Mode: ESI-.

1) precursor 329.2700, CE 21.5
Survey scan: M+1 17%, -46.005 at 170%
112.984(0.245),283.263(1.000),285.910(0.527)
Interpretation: Composition C19H37O4-; not identified further. Observed at 539 s.

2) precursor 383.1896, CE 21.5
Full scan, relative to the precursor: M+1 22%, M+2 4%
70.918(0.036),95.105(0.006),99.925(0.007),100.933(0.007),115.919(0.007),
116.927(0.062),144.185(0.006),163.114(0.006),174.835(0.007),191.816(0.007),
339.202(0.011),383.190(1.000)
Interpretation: Probably not a sample metabolite as such: iron adduct ion, FeC16H38NO3Cl-. Estimated probability 0.51. Observed at 540 s.

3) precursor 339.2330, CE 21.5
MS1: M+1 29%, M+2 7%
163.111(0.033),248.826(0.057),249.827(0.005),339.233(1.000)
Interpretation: Composition C23H31O2-; not identified further. Observed at 540 s.

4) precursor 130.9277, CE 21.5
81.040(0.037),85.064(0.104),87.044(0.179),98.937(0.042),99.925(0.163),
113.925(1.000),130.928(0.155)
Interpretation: Reads as inorganic or metal-containing ion. Estimated probability 0.80. Observed at 540 s.

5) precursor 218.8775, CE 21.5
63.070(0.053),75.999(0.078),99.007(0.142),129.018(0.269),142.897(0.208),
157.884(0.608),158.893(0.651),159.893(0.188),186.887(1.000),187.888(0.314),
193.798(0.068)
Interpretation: Reads as inorganic or metal-containing ion. Estimated probability 0.80. Observed at 541 s.

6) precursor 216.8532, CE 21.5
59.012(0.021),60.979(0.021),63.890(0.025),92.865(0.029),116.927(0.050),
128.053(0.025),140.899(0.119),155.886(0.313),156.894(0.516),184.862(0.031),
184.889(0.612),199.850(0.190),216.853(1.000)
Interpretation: Reads as inorganic or metal-containing ion. Estimated probability 0.80. The spectrum may be mixed. Observed at 541 s.

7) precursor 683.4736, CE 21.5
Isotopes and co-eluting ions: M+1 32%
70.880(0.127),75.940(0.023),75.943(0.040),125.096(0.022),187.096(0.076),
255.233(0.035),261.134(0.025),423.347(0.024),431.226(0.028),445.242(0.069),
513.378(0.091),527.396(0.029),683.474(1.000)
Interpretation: Fragment formulas: 513.378 C29H53O7-, 255.233 C16H31O2-. Tentative composition C38H67O10-. Observed at 541 s.

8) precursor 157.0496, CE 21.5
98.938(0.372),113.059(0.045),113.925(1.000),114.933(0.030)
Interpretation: Reads as inorganic or metal-containing ion. Estimated probability 0.80. The spectrum may be mixed. Observed at 541 s.

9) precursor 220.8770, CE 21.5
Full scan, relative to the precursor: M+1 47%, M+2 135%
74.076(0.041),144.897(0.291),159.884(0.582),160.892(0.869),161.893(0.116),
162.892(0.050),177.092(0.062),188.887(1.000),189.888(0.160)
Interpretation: Reads as inorganic or metal-containing ion. Estimated probability 0.80. Observed at 542 s.

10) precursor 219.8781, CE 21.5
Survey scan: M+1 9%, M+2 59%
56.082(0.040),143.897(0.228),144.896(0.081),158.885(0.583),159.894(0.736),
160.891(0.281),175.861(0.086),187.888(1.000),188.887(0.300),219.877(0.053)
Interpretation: Reads as inorganic or metal-containing ion. Estimated probability 0.80. Observed at 542 s.

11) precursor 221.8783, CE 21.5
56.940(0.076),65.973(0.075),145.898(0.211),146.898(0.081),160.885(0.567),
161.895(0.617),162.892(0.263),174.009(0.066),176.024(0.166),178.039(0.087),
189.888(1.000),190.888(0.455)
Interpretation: Reads as inorganic or metal-containing ion. Estimated probability 0.80. Observed at 542 s.

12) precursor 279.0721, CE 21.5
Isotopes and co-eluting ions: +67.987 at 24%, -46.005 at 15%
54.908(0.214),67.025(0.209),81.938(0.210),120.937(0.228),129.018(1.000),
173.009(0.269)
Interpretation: Tentative composition C10H15O9-. This scan alone may not settle the call. Observed at 543 s.

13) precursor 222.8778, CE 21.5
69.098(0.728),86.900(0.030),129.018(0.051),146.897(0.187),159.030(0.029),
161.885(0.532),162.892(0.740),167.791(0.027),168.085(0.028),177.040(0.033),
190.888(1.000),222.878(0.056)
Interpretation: Reads as inorganic or metal-containing ion. Estimated probability 0.80. Observed at 543 s.

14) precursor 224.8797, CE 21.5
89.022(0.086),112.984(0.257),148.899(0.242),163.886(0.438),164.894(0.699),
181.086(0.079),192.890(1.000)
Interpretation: Reads as inorganic or metal-containing ion. Estimated probability 0.80. Observed at 544 s.

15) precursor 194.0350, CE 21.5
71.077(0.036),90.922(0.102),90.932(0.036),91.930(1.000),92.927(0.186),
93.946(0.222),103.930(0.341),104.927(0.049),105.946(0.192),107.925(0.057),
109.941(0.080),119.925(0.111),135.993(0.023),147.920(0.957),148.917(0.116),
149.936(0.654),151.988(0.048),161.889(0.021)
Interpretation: Reads as inorganic or metal-containing ion. Estimated probability 0.80. The spectrum may be mixed. Observed at 544 s.

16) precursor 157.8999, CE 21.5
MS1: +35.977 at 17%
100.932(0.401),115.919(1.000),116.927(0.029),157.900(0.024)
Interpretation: Reads as inorganic or metal-containing ion. Estimated probability 0.80. Observed at 544 s.

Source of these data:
Source: Solanum lycopersicum
Mass spectrometer: Thermo Q Exactive Plus Orbitrap
Study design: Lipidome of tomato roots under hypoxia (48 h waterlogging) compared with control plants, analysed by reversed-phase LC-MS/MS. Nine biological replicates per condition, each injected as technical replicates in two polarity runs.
Run details: strain: Moneymaker; material: roots; extract: isopropanol/chloroform/methanol lipid extraction; method: C30 reversed phase, negative mode; treatment: hypoxia (48 h waterlogging)
Data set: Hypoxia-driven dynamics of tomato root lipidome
